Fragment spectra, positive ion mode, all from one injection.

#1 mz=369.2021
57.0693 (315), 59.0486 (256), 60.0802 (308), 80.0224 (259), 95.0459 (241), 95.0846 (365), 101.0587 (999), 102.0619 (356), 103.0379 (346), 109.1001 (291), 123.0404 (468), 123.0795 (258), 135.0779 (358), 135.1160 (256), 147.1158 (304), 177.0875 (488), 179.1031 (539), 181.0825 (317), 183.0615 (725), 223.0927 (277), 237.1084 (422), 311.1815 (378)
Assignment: Fragments with one fitting formula: 103.0379 C4H7O3+, 95.0846 C7H11+, 57.0693 C4H9+. No formula scored well. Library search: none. tR 751 s.

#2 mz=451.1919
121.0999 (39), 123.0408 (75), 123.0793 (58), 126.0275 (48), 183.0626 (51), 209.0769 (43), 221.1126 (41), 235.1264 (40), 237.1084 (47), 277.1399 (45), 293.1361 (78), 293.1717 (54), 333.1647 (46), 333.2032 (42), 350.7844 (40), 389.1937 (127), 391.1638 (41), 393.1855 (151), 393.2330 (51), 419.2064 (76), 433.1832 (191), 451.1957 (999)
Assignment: Fragments with one fitting formula: 121.0999 C9H13+. Ranked ion formulas (unconfirmed): C22H26F3N4O3+ 0.16. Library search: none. tR 749 s.

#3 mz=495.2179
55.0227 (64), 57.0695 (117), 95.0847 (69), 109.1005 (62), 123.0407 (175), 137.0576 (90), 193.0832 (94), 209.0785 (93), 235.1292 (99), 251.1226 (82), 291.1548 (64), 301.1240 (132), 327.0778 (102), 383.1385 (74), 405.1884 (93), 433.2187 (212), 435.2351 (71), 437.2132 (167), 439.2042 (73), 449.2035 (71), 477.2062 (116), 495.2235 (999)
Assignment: Mass differences fit H2O to 477.2062. Fragments with one fitting formula: 109.1005 C8H13+, 95.0847 C7H11+, 57.0695 C4H9+. Ranked ion formulas (unconfirmed): C24H30F3N4O4+ 0.16. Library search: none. tR 749 s.

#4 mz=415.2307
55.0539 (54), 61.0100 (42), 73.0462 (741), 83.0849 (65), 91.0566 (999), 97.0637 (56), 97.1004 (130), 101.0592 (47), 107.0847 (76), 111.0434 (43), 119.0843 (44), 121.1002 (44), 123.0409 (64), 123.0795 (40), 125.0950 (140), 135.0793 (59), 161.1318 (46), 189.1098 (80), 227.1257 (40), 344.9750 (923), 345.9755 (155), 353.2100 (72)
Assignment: Fragments with one fitting formula: 107.0847 C8H11+, 97.1004 C7H13+, 83.0849 C6H11+. No formula scored well. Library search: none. tR 749 s.

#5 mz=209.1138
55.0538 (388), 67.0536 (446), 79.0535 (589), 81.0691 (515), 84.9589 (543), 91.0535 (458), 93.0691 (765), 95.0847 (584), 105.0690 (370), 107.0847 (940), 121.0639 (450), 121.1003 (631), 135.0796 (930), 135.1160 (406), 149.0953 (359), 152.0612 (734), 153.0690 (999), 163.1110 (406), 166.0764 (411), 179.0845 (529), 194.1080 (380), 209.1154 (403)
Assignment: Tentative composition C12H17O3+. Estimated probability 0.73. tR 751 s.

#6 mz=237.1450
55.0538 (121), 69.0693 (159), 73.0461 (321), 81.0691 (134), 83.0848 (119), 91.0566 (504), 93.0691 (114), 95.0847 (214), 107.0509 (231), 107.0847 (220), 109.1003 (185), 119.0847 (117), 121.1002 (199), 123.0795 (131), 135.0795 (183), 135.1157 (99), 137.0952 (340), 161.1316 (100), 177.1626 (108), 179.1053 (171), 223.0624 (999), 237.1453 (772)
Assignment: Reads as siloxane background ion. This scan alone may not settle the call. Estimated probability 0.93. tR 751 s.

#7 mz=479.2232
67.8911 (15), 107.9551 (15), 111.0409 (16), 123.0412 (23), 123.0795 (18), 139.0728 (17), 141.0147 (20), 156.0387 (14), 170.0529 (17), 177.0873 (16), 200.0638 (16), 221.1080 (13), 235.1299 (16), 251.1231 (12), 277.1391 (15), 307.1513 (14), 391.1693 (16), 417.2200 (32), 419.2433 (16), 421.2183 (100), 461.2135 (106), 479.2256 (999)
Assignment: Fragments with one fitting formula: 123.0795 C8H11O+. Ranked ion formulas (unconfirmed): C23H36NaO9+ 0.75; C24H30F3N4O3+ 0.19. If right, neutral C23H36O9, [M+Na]+. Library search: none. tR 752 s.

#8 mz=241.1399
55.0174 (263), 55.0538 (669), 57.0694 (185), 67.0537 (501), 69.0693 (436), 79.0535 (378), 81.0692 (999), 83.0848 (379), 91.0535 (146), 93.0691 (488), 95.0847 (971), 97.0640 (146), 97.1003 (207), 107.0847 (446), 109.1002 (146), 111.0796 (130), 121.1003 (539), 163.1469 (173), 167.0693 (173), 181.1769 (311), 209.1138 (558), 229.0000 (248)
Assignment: Mass differences fit CH4O to 209.1138. Ion C11H22NaO4+, likely [M+Na]+ of C11H22O4; structure open. Estimated probability 0.73. tR 749 s.

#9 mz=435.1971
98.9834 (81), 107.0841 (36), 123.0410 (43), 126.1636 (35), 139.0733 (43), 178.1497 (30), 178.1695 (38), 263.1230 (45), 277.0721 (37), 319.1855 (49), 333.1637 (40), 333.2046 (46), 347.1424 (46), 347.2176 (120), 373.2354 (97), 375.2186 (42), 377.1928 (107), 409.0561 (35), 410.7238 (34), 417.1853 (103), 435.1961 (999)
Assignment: Mass differences fit H2O to 417.1853. Tentative composition C21H32NaO8+. Estimated probability 0.86. tR 749 s.

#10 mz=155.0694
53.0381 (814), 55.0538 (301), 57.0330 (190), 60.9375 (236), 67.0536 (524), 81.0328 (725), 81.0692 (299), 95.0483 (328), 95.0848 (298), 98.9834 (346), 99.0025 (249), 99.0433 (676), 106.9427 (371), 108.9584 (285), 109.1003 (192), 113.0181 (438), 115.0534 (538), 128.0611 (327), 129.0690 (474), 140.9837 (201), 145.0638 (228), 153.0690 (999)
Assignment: Mass differences fit C2H4O2 to 95.0483, C2H2O3 to 81.0692. The ion is C8H11O3+. This scan alone may not settle the call. tR 749 s.

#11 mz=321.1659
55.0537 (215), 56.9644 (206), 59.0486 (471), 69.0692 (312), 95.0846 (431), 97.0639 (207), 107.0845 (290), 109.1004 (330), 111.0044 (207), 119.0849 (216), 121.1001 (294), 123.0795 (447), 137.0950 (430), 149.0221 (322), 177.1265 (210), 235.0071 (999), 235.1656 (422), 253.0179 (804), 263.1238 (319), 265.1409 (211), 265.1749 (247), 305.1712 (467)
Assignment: Mass differences fit C3H2O3 to 235.1656. Ion C16H26NaO5+, likely [M+Na]+ of C16H26O5; structure open. This scan alone may not settle the call. Estimated probability 0.88. tR 751 s.

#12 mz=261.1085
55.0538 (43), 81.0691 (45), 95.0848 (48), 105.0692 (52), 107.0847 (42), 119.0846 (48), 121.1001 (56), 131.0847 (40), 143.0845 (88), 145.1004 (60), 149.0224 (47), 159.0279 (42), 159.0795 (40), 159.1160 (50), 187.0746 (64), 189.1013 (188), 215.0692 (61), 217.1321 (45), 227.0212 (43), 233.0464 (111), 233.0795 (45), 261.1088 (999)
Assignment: Ion C13H18NaO4+, likely [M+Na]+ of C13H18O4; structure open. This scan alone may not settle the call. Estimated probability 0.71. tR 750 s.

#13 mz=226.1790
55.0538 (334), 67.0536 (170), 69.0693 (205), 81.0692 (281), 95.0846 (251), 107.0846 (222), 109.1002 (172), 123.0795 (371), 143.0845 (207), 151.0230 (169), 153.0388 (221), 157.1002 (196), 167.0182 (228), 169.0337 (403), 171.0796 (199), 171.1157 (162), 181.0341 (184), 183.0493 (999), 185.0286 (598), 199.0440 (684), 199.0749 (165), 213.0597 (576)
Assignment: Tentative composition C13H24NO2+. Some main peaks are unassigned, so the spectrum may be mixed. tR 751 s.

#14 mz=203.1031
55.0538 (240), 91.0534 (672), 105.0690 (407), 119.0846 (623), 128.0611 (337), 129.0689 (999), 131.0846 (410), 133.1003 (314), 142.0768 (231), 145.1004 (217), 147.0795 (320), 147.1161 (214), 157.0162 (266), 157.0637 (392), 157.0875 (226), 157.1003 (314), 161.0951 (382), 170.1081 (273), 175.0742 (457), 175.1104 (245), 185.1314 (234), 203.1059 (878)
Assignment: Fragments with one fitting formula: 129.0689 C10H9+, 119.0846 C9H11+, 91.0534 C7H7+. Commonly read as 91.0534 (benzyl or tropylium), though other structures fit. No formula scored well. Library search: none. tR 748 s.

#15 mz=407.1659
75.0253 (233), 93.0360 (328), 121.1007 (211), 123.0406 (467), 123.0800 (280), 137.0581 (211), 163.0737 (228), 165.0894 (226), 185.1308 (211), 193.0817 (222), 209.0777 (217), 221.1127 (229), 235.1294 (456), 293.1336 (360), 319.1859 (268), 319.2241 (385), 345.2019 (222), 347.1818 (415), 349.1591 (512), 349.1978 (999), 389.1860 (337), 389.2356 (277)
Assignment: Tentative composition C19H28NaO8+. Estimated probability 0.60. tR 750 s.

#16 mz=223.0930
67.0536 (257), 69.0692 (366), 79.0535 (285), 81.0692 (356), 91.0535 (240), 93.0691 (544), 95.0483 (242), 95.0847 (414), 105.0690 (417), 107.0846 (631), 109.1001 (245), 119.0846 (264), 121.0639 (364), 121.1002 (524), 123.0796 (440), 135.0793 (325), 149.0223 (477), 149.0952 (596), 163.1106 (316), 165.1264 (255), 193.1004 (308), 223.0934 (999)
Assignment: Tentative composition C10H16NaO4+. This spectrum alone may not be enough to confirm it. Estimated probability 0.73. tR 749 s.

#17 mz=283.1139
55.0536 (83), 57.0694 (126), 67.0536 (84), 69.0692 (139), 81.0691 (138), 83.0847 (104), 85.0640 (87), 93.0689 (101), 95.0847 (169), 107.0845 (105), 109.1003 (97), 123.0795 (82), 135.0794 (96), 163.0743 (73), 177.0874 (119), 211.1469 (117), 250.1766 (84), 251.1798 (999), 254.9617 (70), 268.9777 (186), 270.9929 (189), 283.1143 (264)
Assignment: Tentative composition C12H20NaO6+. This spectrum alone may not be enough to confirm it. tR 750 s.

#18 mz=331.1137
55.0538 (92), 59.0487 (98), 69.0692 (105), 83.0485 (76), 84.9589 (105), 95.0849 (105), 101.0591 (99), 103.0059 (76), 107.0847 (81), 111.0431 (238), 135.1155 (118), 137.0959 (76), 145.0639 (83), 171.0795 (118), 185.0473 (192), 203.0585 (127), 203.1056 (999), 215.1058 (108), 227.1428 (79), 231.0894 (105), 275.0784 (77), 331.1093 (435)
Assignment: Tentative composition C16H20NaO6+. Estimated probability 0.63. tR 752 s.

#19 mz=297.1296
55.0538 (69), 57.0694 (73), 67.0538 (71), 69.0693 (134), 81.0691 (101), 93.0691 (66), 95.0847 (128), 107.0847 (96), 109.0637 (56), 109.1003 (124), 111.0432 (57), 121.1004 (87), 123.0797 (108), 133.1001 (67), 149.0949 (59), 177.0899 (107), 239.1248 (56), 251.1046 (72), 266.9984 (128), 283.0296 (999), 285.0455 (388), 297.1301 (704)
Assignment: Tentative composition C13H22NaO6+. This spectrum alone may not be enough to confirm it. tR 752 s.

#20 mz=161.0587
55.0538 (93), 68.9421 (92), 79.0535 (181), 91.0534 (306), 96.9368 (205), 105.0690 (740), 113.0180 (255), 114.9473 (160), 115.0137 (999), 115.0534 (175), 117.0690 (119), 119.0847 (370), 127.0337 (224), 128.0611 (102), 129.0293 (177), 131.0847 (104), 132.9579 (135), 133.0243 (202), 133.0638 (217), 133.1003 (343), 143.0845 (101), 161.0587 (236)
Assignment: Mass differences fit CO to 133.0638, CO2 to 117.0690, CH2O2 to 115.0534. Tentative composition C10H9O2+. Some main peaks are unassigned, so the spectrum may be mixed. tR 752 s.

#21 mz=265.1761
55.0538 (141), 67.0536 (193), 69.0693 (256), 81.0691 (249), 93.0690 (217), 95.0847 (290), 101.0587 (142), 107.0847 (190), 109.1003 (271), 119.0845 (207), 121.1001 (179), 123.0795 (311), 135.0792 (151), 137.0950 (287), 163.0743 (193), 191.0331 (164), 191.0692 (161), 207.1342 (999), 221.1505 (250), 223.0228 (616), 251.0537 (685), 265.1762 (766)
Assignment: Ion C14H26NaO3+, likely [M+Na]+ of C14H26O3; structure open. This ion alone may not settle the call. Estimated probability 0.77. tR 748 s.

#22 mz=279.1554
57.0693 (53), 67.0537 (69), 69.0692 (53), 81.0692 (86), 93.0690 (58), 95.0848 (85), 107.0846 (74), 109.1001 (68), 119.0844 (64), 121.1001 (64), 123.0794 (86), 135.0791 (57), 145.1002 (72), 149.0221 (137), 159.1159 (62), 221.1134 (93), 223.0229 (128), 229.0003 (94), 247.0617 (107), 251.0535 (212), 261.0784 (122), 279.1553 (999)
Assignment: Tentative composition C14H24NaO4+. This spectrum alone may not be enough to confirm it. Estimated probability 0.56. tR 748 s.

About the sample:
MS platform: Orbitrap Fusion Lumos
Study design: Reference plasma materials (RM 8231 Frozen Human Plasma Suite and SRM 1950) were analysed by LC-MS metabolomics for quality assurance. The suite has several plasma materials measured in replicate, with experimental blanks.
Method: C18 HSS T3, positive mode
Run type: blank
Dataset: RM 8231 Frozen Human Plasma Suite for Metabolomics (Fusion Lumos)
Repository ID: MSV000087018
